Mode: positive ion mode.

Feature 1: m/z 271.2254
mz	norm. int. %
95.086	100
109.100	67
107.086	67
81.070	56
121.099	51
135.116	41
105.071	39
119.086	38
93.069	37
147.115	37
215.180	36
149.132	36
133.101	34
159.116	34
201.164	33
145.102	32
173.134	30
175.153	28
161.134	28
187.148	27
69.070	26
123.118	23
Best ion formula, uncertain: C16H31O3+. (p = 0.56). It comes off at 14.9 min.
Annotated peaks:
69.070 = C5H9+
81.070 = C6H9+
93.069 = C7H9+
95.086 = C7H11+
105.071 = C8H9+
107.086 = C8H11+
109.100 = C8H13+
119.086 = C9H11+
123.118 = C9H15+
133.101 = C10H13+
135.116 = C10H15+
145.102 = C11H13+
147.115 = C11H15+
149.132 = C11H17+
173.134 = C13H17+ (C3H14O3 lost)
187.148 = C14H19+ (C2H12O3 lost)
201.164 = C15H21+ (CH10O3 lost)

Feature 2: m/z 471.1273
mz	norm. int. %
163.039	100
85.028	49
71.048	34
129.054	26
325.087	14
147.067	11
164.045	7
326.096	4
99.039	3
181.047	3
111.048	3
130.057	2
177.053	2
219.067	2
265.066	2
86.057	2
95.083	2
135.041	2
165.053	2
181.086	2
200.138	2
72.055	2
Likely metal adduct ion. (p = 0.58). It comes off at 5.9 min.

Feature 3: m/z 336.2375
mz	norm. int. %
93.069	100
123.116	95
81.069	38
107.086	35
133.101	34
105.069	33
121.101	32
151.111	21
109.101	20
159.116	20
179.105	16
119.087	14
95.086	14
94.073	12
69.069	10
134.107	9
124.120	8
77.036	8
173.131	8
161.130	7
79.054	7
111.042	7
Best ion formula, uncertain: C16H34NO6+. The call may need more than this one scan. (p = 0.62). It comes off at 16.9 min.
Annotated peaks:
69.069 = C5H9+
79.054 = C6H7+
81.069 = C6H9+
93.069 = C7H9+
95.086 = C7H11+
105.069 = C8H9+
107.086 = C8H11+
109.101 = C8H13+
119.087 = C9H11+
123.116 = C9H15+
133.101 = C10H13+
151.111 = C10H15O+
159.116 = C12H15+
173.131 = C13H17+
179.105 = C11H15O2+

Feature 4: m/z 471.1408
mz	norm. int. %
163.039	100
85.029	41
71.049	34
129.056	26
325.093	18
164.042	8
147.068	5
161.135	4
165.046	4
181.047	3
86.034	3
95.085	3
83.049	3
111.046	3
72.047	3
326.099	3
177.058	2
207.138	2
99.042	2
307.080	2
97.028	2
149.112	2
Likely metal adduct ion. (p = 0.58). It comes off at 5.8 min.

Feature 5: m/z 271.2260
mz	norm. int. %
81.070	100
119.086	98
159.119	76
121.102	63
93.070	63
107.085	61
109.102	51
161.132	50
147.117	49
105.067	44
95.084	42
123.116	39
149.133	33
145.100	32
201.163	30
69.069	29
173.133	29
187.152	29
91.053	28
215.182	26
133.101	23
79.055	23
Best ion formula, uncertain: C16H31O3+. (p = 0.56). It comes off at 15.7 min.
Annotated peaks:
69.069 = C5H9+
79.055 = C6H7+
81.070 = C6H9+
91.053 = C7H7+
93.070 = C7H9+
95.084 = C7H11+
107.085 = C8H11+
109.102 = C8H13+
119.086 = C9H11+
123.116 = C9H15+
133.101 = C10H13+
145.100 = C11H13+
147.117 = C11H15+
149.133 = C11H17+
173.133 = C13H17+ (C3H14O3 lost)
201.163 = C15H21+ (CH10O3 lost)

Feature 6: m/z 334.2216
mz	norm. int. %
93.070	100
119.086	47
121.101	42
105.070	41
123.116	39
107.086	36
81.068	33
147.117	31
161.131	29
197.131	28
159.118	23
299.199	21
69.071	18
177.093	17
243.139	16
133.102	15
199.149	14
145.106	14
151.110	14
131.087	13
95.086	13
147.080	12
Best ion formula, uncertain: C16H32NO6+. Another ion of the same compound would help confirm this. (p = 0.90). It comes off at 15.7 min.
Annotated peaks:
69.071 = C5H9+
81.068 = C6H9+
93.070 = C7H9+
95.086 = C7H11+
105.070 = C8H9+
107.086 = C8H11+
119.086 = C9H11+
123.116 = C9H15+
133.102 = C10H13+
147.080 = C10H11O+
147.117 = C11H15+
151.110 = C10H15O+
159.118 = C12H15+
161.131 = C12H17+
177.093 = C11H13O2+
199.149 = C15H19+

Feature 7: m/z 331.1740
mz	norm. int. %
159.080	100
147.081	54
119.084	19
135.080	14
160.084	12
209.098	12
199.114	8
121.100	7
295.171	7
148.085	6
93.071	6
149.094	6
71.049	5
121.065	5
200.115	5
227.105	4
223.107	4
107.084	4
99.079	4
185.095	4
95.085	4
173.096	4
Best ion formula, uncertain: C16H27O7+. The call may need more than this one scan. (p = 0.64). It comes off at 13.0 min.
Annotated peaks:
71.049 = C4H7O+
93.071 = C7H9+
99.079 = C6H11O+
107.084 = C8H11+
119.084 = C9H11+
121.065 = C8H9O+
135.080 = C9H11O+
147.081 = C10H11O+
159.080 = C11H11O+
227.105 = C15H15O2+

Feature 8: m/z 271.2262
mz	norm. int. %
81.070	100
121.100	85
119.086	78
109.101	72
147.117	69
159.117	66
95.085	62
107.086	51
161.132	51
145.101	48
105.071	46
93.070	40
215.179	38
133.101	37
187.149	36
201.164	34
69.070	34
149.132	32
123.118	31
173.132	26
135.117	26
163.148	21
Best ion formula, uncertain: C16H31O3+. (p = 0.56). It comes off at 17.2 min.
Annotated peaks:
69.070 = C5H9+
81.070 = C6H9+
93.070 = C7H9+
95.085 = C7H11+
105.071 = C8H9+
107.086 = C8H11+
109.101 = C8H13+
119.086 = C9H11+
123.118 = C9H15+
133.101 = C10H13+
135.117 = C10H15+
145.101 = C11H13+
147.117 = C11H15+
149.132 = C11H17+
173.132 = C13H17+ (C3H14O3 lost)
187.149 = C14H19+ (C2H12O3 lost)
201.164 = C15H21+ (CH10O3 lost)

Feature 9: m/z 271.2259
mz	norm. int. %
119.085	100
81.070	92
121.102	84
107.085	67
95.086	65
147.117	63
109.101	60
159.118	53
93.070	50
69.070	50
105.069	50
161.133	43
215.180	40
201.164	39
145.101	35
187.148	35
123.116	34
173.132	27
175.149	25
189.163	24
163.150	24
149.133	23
Best ion formula, uncertain: C16H31O3+. (p = 0.56). It comes off at 17.1 min.
Annotated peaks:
69.070 = C5H9+
81.070 = C6H9+
93.070 = C7H9+
95.086 = C7H11+
105.069 = C8H9+
107.085 = C8H11+
109.101 = C8H13+
119.085 = C9H11+
123.116 = C9H15+
145.101 = C11H13+
147.117 = C11H15+
149.133 = C11H17+
173.132 = C13H17+ (C3H14O3 lost)
175.149 = C13H19+ (C3H12O3 lost)
187.148 = C14H19+ (C2H12O3 lost)
189.163 = C14H21+ (C2H10O3 lost)
201.164 = C15H21+ (CH10O3 lost)

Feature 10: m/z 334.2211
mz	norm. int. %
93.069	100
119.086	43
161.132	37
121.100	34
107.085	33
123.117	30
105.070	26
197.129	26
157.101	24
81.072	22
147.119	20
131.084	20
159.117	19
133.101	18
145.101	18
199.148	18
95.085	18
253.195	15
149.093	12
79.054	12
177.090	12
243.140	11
Best ion formula, uncertain: C16H32NO6+. Another ion of the same compound would help confirm this. (p = 0.88). It comes off at 15.7 min.
Annotated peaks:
79.054 = C6H7+
81.072 = C6H9+
93.069 = C7H9+
95.085 = C7H11+
105.070 = C8H9+
107.085 = C8H11+
119.086 = C9H11+
123.117 = C9H15+
131.084 = C10H11+
133.101 = C10H13+
145.101 = C11H13+
157.101 = C12H13+
159.117 = C12H15+
161.132 = C12H17+
177.090 = C11H13O2+
199.148 = C15H19+

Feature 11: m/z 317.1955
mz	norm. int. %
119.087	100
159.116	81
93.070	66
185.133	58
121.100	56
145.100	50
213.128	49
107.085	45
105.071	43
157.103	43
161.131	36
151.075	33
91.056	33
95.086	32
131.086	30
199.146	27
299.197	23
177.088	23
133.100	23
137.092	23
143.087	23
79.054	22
Ion C16H29O6+, likely [M+H]+ of C16H28O6; structure open. A better scan would help confirm this. (p = 0.90). It comes off at 12.4 min.
Annotated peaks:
79.054 = C6H7+
91.056 = C7H7+
93.070 = C7H9+
95.086 = C7H11+
105.071 = C8H9+
107.085 = C8H11+
119.087 = C9H11+
131.086 = C10H11+
133.100 = C10H13+
143.087 = C11H11+
145.100 = C11H13+
151.075 = C9H11O2+
157.103 = C12H13+
159.116 = C12H15+
161.131 = C12H17+
185.133 = C14H17+
199.146 = C15H19+
213.128 = C15H17O+

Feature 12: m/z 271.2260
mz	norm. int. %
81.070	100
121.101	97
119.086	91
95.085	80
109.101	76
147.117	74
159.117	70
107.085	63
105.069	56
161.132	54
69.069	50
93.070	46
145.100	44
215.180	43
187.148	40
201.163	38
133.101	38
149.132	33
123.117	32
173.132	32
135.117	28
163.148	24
Best ion formula, uncertain: C16H31O3+. (p = 0.56). It comes off at 17.1 min.
Annotated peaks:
69.069 = C5H9+
81.070 = C6H9+
93.070 = C7H9+
95.085 = C7H11+
105.069 = C8H9+
107.085 = C8H11+
109.101 = C8H13+
119.086 = C9H11+
123.117 = C9H15+
133.101 = C10H13+
135.117 = C10H15+
145.100 = C11H13+
147.117 = C11H15+
149.132 = C11H17+
173.132 = C13H17+ (C3H14O3 lost)
187.148 = C14H19+ (C2H12O3 lost)
201.163 = C15H21+ (CH10O3 lost)

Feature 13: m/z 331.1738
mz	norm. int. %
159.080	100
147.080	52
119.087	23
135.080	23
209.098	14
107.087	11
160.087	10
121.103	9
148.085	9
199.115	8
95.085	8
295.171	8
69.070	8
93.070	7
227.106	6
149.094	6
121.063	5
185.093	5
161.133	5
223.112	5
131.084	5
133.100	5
Best ion formula, uncertain: C16H27O7+. The call may need more than this one scan. (p = 0.63). It comes off at 13.0 min.
Annotated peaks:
69.070 = C5H9+
93.070 = C7H9+
95.085 = C7H11+
107.087 = C8H11+
119.087 = C9H11+
121.063 = C8H9O+
131.084 = C10H11+
133.100 = C10H13+
135.080 = C9H11O+
147.080 = C10H11O+
159.080 = C11H11O+
161.133 = C12H17+
227.106 = C15H15O2+

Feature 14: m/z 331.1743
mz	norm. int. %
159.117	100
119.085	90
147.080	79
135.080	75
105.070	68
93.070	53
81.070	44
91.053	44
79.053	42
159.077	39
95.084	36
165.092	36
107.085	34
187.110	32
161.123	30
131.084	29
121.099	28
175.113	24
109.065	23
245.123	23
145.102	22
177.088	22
Best ion formula, uncertain: C16H27O7+. The call may need more than this one scan. (p = 0.61). It comes off at 11.2 min.
Annotated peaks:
79.053 = C6H7+
81.070 = C6H9+
91.053 = C7H7+
93.070 = C7H9+
95.084 = C7H11+
105.070 = C8H9+
107.085 = C8H11+
109.065 = C7H9O+
119.085 = C9H11+
131.084 = C10H11+
135.080 = C9H11O+
145.102 = C11H13+
147.080 = C10H11O+
159.117 = C12H15+
165.092 = C10H13O2+
175.113 = C12H15O+
187.110 = C13H15O+

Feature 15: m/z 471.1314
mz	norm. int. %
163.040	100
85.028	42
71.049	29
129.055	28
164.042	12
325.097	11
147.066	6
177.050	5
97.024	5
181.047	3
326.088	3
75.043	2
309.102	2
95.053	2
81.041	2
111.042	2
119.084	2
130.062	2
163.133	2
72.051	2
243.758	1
Likely metal adduct ion. (p = 0.58). It comes off at 5.9 min.

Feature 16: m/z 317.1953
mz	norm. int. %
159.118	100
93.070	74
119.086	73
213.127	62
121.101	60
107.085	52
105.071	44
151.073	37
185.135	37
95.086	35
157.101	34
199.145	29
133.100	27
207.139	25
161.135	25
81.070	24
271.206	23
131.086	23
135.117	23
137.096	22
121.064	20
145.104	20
Ion C16H29O6+, likely [M+H]+ of C16H28O6; structure open. A better scan would help confirm this. (p = 0.89). It comes off at 12.4 min.
Annotated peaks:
81.070 = C6H9+
93.070 = C7H9+
95.086 = C7H11+
105.071 = C8H9+
107.085 = C8H11+
119.086 = C9H11+
121.064 = C8H9O+
131.086 = C10H11+
133.100 = C10H13+
135.117 = C10H15+
137.096 = C9H13O+
157.101 = C12H13+
159.118 = C12H15+
207.139 = C13H19O2+
213.127 = C15H17O+

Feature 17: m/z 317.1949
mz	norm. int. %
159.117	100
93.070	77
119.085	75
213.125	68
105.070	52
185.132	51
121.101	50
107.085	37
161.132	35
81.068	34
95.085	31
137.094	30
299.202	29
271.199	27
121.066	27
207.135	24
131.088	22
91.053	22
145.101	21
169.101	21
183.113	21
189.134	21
Ion C16H29O6+, likely [M+H]+ of C16H28O6; structure open. A better scan would help confirm this. (p = 0.91). It comes off at 12.4 min.
Annotated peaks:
81.068 = C6H9+
91.053 = C7H7+
93.070 = C7H9+
95.085 = C7H11+
105.070 = C8H9+
107.085 = C8H11+
119.085 = C9H11+
121.066 = C8H9O+
137.094 = C9H13O+
145.101 = C11H13+
159.117 = C12H15+
161.132 = C12H17+
169.101 = C13H13+
185.132 = C14H17+

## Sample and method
Species: Eremophila gilesii
Mass spectrometer: micrOTOF-Q II
Study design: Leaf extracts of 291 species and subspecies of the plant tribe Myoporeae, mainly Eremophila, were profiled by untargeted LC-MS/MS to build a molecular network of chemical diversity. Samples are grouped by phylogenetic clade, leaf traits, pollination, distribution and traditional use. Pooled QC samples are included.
Material: leaf extract
Setting: eremean
Phylogenetic clade: h12
Dataset: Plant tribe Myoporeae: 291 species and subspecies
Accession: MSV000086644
